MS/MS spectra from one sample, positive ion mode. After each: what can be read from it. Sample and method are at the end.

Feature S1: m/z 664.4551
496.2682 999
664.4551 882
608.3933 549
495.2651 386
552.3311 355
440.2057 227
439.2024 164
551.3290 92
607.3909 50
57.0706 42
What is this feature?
The ion is C42H64O4P+. The selected precursor is its M+1 isotope peak. Observed at 19.0 min.

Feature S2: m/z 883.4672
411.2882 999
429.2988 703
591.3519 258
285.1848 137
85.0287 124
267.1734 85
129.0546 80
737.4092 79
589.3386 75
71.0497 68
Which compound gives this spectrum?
Likely formula C45H70O17 ([M+H]+, ion C45H71O17+). Likely class: Steroids and steroid derivatives. Observed at 12.9 min.
Assigned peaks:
- m/z 71.0497 C4H7O+
- m/z 85.0287 C4H5O2+
- m/z 129.0546 C6H9O3+
- m/z 267.1734 C19H23O+
- m/z 285.1848 C19H25O2+
- m/z 411.2882 C27H39O3+
- m/z 429.2988 C27H41O4+
- m/z 591.3519 C33H51O9+
- m/z 737.4092 C39H61O13+ loss of C6H10O4
Chance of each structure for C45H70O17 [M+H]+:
- CC1CCC2(OC1)OC1CC3C4C(=O)C=C5CC(OC6OC(CO)C(OC7OC(C)C(O)C(O)C7O)C(O)C6OC6OC(C)C(O)C(O)C6O)CCC5(C)C4CCC3(C)C1C2C 0.13
- none of these 0.87

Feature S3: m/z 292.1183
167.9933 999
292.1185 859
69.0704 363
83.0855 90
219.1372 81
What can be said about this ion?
Likely formula C16H21NS2 ([M+H]+, ion C16H22NS2+). Likely class: Benzothiazoles. Observed at 17.3 min.
Assigned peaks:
- m/z 69.0704 C5H9+
- m/z 83.0855 C6H11+
- m/z 167.9933 C7H6NS2+ loss of C9H16
- m/z 292.1185 C16H22NS2+ (precursor)

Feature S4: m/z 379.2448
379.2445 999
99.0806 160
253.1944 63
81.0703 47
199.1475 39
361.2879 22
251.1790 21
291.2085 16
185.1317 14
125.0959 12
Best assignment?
Tentative composition C20H36NaO5+. This ion alone may not settle the call. Observed at 14.8 min.
Assigned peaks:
- m/z 81.0703 C6H9+
- m/z 99.0806 C6H11O+
- m/z 125.0959 C8H13O+
- m/z 185.1317 C14H17+ loss of C6H19NaO5
- m/z 199.1475 C15H19+ loss of C5H17NaO5
- m/z 251.1790 C19H23+ loss of CH13NaO5
- m/z 253.1944 C19H25+ loss of CH11NaO5
- m/z 379.2445 C20H36NaO5+ (precursor)

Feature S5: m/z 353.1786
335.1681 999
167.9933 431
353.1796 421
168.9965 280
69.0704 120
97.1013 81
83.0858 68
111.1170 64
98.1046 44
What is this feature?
Tentative composition C19H30NOS2+. The selected precursor is its M+1 isotope peak. Observed at 19.4 min.

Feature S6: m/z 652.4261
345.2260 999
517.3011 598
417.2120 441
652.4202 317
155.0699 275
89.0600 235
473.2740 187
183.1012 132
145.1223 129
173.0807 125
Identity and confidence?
Likely formula C32H58O12 ([M+NH4]+, ion C32H62NO12+). Likely class: Carboxylic acids and derivatives. Observed at 16.9 min.
Assigned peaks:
- m/z 89.0600 C4H9O2+
- m/z 145.1223 C8H17O2+
- m/z 155.0699 C8H11O3+
- m/z 173.0807 C8H13O4+
- m/z 183.1012 C10H15O3+
- m/z 345.2260 C18H33O6+
- m/z 652.4202 C32H62NO12+ (precursor)
Chance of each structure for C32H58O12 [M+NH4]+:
- CCCCOCCOCCOC(=O)CCCCC(=O)OCCCCOC(=O)CCCCC(=O)OCCOCCOCCCC (in silico) 0.15
- CC(C)COCCOCCOC(=O)CCCCC(=O)OCCCCOC(=O)CCCCC(=O)OCCOCCOCC(C)C (in silico) 0.03
- none of these 0.82

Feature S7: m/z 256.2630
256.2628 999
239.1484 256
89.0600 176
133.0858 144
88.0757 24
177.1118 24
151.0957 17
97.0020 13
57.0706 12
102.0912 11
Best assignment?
The ion is C16H34NO+. Possibly formed in the source. Observed at 18.7 min.

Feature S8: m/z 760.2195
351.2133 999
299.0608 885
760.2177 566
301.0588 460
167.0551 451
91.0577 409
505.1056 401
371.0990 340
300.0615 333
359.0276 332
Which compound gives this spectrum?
Reads as siloxane background ion. Observed at 21.6 min.

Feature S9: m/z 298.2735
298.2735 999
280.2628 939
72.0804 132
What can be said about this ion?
Likely formula C18H35NO2 ([M+H]+, ion C18H36NO2+). Observed at 13.9 min.
Assigned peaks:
- m/z 72.0804 C4H10N+
- m/z 280.2628 C18H34NO+ loss of H2O
- m/z 298.2735 C18H36NO2+ (precursor)
Chance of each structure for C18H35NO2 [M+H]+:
- Cassine, CC(=O)CCCCCCCCCCC1CCC(O)C(C)N1 0.24
- none of these 0.76

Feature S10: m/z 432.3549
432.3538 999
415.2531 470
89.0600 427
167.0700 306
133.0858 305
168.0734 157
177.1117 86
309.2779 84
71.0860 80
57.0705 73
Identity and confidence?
Fragments with one fitting formula: 167.0700 C9H11O3+, 133.0858 C6H13O3+, 89.0600 C4H9O2+. No formula scored well. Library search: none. Observed at 20.3 min.

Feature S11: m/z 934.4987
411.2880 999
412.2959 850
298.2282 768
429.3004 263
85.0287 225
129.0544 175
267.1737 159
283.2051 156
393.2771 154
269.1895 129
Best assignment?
Tentative composition C45H76NO19+. Likely class: Steroids and steroid derivatives. Observed at 13.1 min.
Assigned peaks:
- m/z 85.0287 C4H5O2+
- m/z 129.0544 C6H9O3+
- m/z 267.1737 C19H23O+
- m/z 269.1895 C19H25O+
- m/z 283.2051 C20H27O+
- m/z 298.2282 C21H30O+•
- m/z 411.2880 C27H39O3+
- m/z 412.2959 C27H40O3+•
- m/z 429.3004 C27H41O4+

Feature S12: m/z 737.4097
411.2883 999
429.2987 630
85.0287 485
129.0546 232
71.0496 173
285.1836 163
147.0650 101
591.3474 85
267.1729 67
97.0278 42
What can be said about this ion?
Fragments with one fitting formula: 147.0650 C6H11O4+, 129.0546 C6H9O3+, 85.0287 C4H5O2+. No formula scored well. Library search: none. Observed at 12.8 min.

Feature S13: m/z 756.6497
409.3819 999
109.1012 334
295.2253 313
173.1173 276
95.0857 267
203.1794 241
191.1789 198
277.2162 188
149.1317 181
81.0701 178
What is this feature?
Tentative composition C48H86NO5+. Observed at 21.5 min.
Assigned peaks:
- m/z 81.0701 C6H9+
- m/z 95.0857 C7H11+
- m/z 109.1012 C8H13+
- m/z 149.1317 C11H17+
- m/z 173.1173 C9H17O3+
- m/z 191.1789 C14H23+
- m/z 203.1794 C15H23+
- m/z 277.2162 C18H29O2+
- m/z 409.3819 C30H49+

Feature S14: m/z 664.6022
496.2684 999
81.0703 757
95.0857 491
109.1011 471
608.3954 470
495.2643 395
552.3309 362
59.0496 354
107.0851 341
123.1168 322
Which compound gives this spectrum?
Tentative composition C45H78NO2+. The call may need more than this one scan. Observed at 20.8 min.
Assigned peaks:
- m/z 59.0496 C3H7O+
- m/z 81.0703 C6H9+
- m/z 95.0857 C7H11+
- m/z 107.0851 C8H11+
- m/z 109.1011 C8H13+
- m/z 123.1168 C9H15+

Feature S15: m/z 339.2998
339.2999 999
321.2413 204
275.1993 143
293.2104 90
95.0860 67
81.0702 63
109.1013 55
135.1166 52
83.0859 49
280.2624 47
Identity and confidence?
Tentative composition C20H39N2O2+. This ion alone may not settle the call. Observed at 16.3 min.
Assigned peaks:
- m/z 81.0702 C6H9+
- m/z 83.0859 C6H11+
- m/z 95.0860 C7H11+
- m/z 109.1013 C8H13+
- m/z 135.1166 C10H15+
- m/z 280.2624 C18H34NO+ loss of C2H5NO
- m/z 339.2999 C20H39N2O2+ (precursor)

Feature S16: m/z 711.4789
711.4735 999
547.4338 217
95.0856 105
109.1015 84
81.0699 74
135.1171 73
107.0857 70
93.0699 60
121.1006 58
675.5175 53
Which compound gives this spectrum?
Fragments with one fitting formula: 135.1171 C10H15+, 121.1006 C9H13+, 109.1015 C8H13+, 107.0857 C8H11+, 95.0856 C7H11+, 93.0699 C7H9+, 81.0699 C6H9+. Candidate ion formulas, none certain: C38H67N2O10+ (83% of fragment height). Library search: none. Observed at 20.1 min.

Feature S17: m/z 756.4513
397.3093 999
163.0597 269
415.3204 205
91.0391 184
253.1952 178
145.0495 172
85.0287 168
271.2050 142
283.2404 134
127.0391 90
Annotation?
[M+NH4]+ of C39H62O13; a weak lead is Melongoside F, CC1CCC2(OC1)OC1CC3C4CC=C5CC(OC6OC(CO)C(O)C(O)C6OC6OC(CO)C(O)C(O)C6O)CCC5(C)C4CCC3(C)C1C2C or something close to it. Likely class: Steroids and steroid derivatives. Observed at 14.9 min.
Assigned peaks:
- m/z 85.0287 C4H5O2+
- m/z 91.0391 C3H7O3+
- m/z 127.0391 C6H7O3+
- m/z 145.0495 C6H9O4+
- m/z 163.0597 C6H11O5+
- m/z 253.1952 C19H25+
- m/z 271.2050 C19H27O+
- m/z 397.3093 C27H41O2+
- m/z 415.3204 C27H43O3+
Chance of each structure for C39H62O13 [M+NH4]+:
- Funkioside C, CC1CCC2(OC1)OC1CC3C4CC=C5CC(OC6OC(CO)C(OC7OC(CO)C(O)C(O)C7O)C(O)C6O)CCC5(C)C4CCC3(C)C1C2C 0.06
- Melongoside F, CC1CCC2(OC1)OC1CC3C4CC=C5CC(OC6OC(CO)C(O)C(O)C6OC6OC(CO)C(O)C(O)C6O)CCC5(C)C4CCC3(C)C1C2C 0.06
- CC1CCC2(OC1)OC1CC3C4CC=C5CC(OC6OC(CO)C(O)C(OC7OC(CO)C(O)C(O)C7O)C6O)CCC5(C)C4CCC3(C)C1C2C 0.03
- none of these 0.85

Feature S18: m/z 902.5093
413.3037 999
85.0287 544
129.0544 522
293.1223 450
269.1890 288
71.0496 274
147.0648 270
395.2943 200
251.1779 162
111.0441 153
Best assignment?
[M+NH4]+ of C45H72O17; a weak lead is CC1CCC2(OC1)OC1CC3C4CC=C5CC(OC6OC(CO)C(OC7OC(C)C(O)C(O)C7OC7OC(C)C(O)C(O)C7O)C(O)C6O)CCC5(C)C4CCC3(C)C1(O)C2C or something close to it. Likely class: Steroids and steroid derivatives. Observed at 13.1 min.
Assigned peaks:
- m/z 71.0496 C4H7O+
- m/z 85.0287 C4H5O2+
- m/z 111.0441 C6H7O2+
- m/z 129.0544 C6H9O3+
- m/z 147.0648 C6H11O4+
- m/z 269.1890 C19H25O+
- m/z 293.1223 C12H21O8+
- m/z 395.2943 C27H39O2+
- m/z 413.3037 C27H41O3+

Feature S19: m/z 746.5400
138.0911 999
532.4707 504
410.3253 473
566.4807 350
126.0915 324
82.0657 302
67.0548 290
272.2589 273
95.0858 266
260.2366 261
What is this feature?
Tentatively the lipid HexCer 34:2;O5 (C40H75NO11, [M+H]+). Observed at 20.4 min.
Assigned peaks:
- m/z 67.0548 C5H7+
- m/z 82.0657 C5H8N+
- m/z 95.0858 C7H11+
- m/z 126.0915 C7H12NO+
- m/z 138.0911 C8H12NO+
- m/z 260.2366 C18H30N+
- m/z 272.2589 C16H34NO2+
- m/z 410.3253 C24H44NO4+
- m/z 532.4707 C34H62NO3+

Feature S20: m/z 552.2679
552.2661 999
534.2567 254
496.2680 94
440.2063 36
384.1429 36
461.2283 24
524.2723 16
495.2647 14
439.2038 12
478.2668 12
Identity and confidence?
Tentative composition C33H35N4O4+. The selected precursor is its M+1 isotope peak. Observed at 19.0 min.

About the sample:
Sample origin: Solanum swartzianum
MS platform: Q Exactive Plus
Preparation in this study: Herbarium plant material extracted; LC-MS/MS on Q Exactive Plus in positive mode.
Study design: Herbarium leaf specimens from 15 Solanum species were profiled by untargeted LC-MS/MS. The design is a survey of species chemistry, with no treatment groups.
Method: positive mode, Q Exactive Plus
Material: herbarium plant specimen
Title: RFA Herbarium Solanum samples 2018
